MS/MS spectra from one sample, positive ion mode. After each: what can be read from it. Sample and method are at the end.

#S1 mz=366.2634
88.1125	100	C5H14N+
279.0948	37
366.2655	24	precursor
Which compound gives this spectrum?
Ion formula probably C21H36NO4+. It comes off at 68 s.
Candidates for C21H35NO4 [M+H]+, with the chance of each: CCCCCCCCCCCCNC(Cc1ccc(O)c(O)c1)C(=O)O 0.07; not listed 0.93

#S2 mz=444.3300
57.0755	3
88.1124	4
89.0607	3
121.0630	5
133.0840	11
157.9077	4
161.0928	4
165.0881	6
175.9171	7
185.1133	4
203.1042	5
209.1151	7	C12H17O3+
217.9585	10
233.1893	7	C16H25O+
279.9418	3
315.1783	43	C16H27O6+ (C8H19N lost)
323.9608	9
323.9951	15
347.3132	11	C20H43O4+ (C4H3NO2 lost)
364.3292	3
427.3051	70	C24H43O6+ (NH3 lost)
444.3333	100	precursor
Identity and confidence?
[M+NH4]+ of C24H42O6; best candidate, uncertain: CC(C)(C)CC(C)(C)c1ccc(OCCOCCOCCOCCOCCO)cc1. Class: Benzene and substituted derivatives. This scan alone may not settle the call. It comes off at 68 s.
Candidates for C24H42O6 [M+NH4]+, with the chance of each: CC(C)(C)CC(C)(C)c1ccc(OCCOCCOCCOCCOCCO)cc1 0.70; CCCCCC(C)(C)c1ccc(OCCOCCOCCOCCOCCO)cc1 0.03; not listed 0.27

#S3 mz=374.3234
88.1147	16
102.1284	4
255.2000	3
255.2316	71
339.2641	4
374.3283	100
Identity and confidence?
Fragments with one fitting formula: 102.1284 C6H16N+. Candidate ion formulas, none certain: C21H44NO4+ 0.59. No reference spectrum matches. It comes off at 72 s.

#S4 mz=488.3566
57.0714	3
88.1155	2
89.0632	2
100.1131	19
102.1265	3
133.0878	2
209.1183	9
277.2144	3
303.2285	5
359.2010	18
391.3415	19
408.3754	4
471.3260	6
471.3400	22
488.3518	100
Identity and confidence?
Fragments with one fitting formula: 102.1265 C6H16N+, 100.1131 C6H14N+, 57.0714 C4H9+. No formula scored well. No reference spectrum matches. It comes off at 73 s.

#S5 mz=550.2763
119.0510	5	C8H7O+
119.0848	40	C9H11+
129.0576	6
265.1057	9	C14H17O5+
399.1761	26	C23H27O6+ (C9H13NO lost)
533.2541	100	C32H37O7+ (NH3 lost)
550.2791	56	precursor
Which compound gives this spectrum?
Ion formula probably C32H40NO7+. It comes off at 73 s.

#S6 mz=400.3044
88.0764	4
88.1129	100
121.0644	7	C8H9O+
165.0920	5	C10H13O2+
271.1540	41	C14H23O5+ (C8H19N lost)
281.2506	4	C18H33O2+ (C4H9NO3 lost)
300.1652	5
303.2888	7	C18H39O3+ (C4H3NO2 lost)
320.3179	4
339.9729	8
383.2802	47	C22H39O5+ (NH3 lost)
400.3079	46	precursor
Identity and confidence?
Ion formula probably C22H42NO5+. It comes off at 76 s.

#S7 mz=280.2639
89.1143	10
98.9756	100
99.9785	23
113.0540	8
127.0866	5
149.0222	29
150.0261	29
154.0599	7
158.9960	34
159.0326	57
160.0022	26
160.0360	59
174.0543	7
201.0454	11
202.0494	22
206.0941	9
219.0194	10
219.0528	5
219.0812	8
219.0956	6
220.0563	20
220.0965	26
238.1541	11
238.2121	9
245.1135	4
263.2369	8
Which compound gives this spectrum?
Ion formula probably C18H34NO+. This ion alone may not settle the call. Much of the strong signal is not assigned to this ion. It comes off at 77 s.

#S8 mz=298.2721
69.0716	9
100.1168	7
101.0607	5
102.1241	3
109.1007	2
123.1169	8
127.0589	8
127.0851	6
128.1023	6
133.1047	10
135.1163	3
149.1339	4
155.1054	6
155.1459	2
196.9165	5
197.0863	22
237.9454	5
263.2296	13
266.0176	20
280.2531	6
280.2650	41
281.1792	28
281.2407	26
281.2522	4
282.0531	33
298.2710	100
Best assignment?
The ion is C18H36NO2+. It comes off at 78 s.

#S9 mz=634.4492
88.1128	3
89.0607	1	C4H9O2+
102.1286	1
133.0848	3	C6H13O3+
165.0937	1
177.1105	2	C8H17O4+
211.1344	1	C12H19O3+
247.2031	2	C17H27O+
291.2310	4	C19H31O2+
309.1891	1	C14H29O7+
335.2560	2	C21H35O3+
423.3199	1
491.2660	2
491.2905	4	C24H43O10+ (C9H21N lost)
617.4245	19	C33H61O10+ (NH3 lost)
632.4291	1
634.4492	100	precursor
Which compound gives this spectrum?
[M+NH4]+ of C33H60O10; best candidate, uncertain: Nonoxynol-9, CCCCCCCCCc1ccc(OCCOCCOCCOCCOCCOCCOCCOCCOCCO)cc1. Class: Phenol ethers. It comes off at 79 s.
Candidates for C33H60O10 [M+NH4]+, with the chance of each: Nonoxynol-9, CCCCCCCCCc1ccc(OCCOCCOCCOCCOCCOCCOCCOCCOCCO)cc1 0.64; CCC(C)CCC(CC)c1ccc(OCCOCCOCCOCCOCCOCCOCCOCCOCCO)cc1 0.07; CCC(C)CC(C)(CC)c1ccc(OCCOCCOCCOCCOCCOCCOCCOCCOCCO)cc1 0.06; CCCCCCC(C)(C)c1ccc(OCCOCCOCCOCCOCCOCCOCCOCCOCCO)cc1 0.04; not listed 0.19

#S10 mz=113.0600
53.0042	5
67.0553	14	C5H7+ (CH2O2 lost)
69.0448	8
71.0139	43	C3H3O2+ (C3H6 lost)
85.0752	10
95.0540	11
95.0776	7
113.0610	100	precursor
Which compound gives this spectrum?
Ion formula probably C6H9O2+. It comes off at 80 s.
Candidates for C6H8O2 [M+H]+, with the chance of each: 2-methyl-2,3-dihydropyran-4-one, CC1CC(=O)C=CO1 0.14; propyl prop-2-ynoate, C#CC(=O)OCCC (in silico) 0.04; not listed 0.82

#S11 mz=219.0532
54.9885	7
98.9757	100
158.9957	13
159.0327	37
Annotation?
Losses from the precursor: C2H4O2 to 159.0327. Candidate ion formulas, none certain: C6H11N4O3S+ 0.14. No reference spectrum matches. It comes off at 81 s.

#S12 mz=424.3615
88.1117	8
89.0614	12
133.0858	17
149.0218	8
177.1109	6
239.1482	100	C10H23O6+ (C12H27N lost)
262.9824	4
317.1340	5
325.2759	6	C20H37O3+ (C2H13NO3 lost)
364.1328	4
407.2719	5
407.3360	50	C22H47O6+ (NH3 lost)
424.3607	86	precursor
Identity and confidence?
Ion formula probably C22H50NO6+. It comes off at 82 s.
Candidates for C22H46O6 [M+NH4]+, with the chance of each: Laureth-5, CCCCCCCCCCCCOCCOCCOCCOCCOCCO 0.19; not listed 0.81

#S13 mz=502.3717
88.1121	4
89.0606	3
121.0651	3	C8H9O+
133.0855	4
165.0897	4	C10H13O2+
177.1116	2
247.2039	5	C17H27O+
291.2319	8
359.2080	20	C18H31O7+ (C9H21N lost)
485.3475	51	C27H49O7+ (NH3 lost)
502.3736	100	precursor
Best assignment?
C27H52NO7+; most likely C27H48O7 as [M+NH4]+. No structure assigned. Class: Benzene and substituted derivatives. It comes off at 85 s.
Candidates for C27H48O7 [M+NH4]+, with the chance of each: CCCCCCC(C)(C)c1ccc(OCCOCCOCCOCCOCCOCCO)cc1 0.13; CCCCCCCCCc1ccc(OCCOCCOCCOCCOCCOCCO)cc1 0.12; not listed 0.75

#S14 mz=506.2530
105.0706	21	C8H9+
119.0490	5	C8H7O+
249.1115	13	C14H17O4+
369.1697	11	C22H25O5+ (C8H11NO lost)
489.2268	100	C30H33O6+ (NH3 lost)
506.2538	28	precursor
Identity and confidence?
Ion formula probably C30H36NO6+. It comes off at 86 s.

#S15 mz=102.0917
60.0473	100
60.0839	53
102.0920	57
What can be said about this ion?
Ion formula probably C5H12NO+. It comes off at 88 s.

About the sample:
Organism: Rattus norvegicus
Method: RP LC-QTOF
Material: lipid standards
Title: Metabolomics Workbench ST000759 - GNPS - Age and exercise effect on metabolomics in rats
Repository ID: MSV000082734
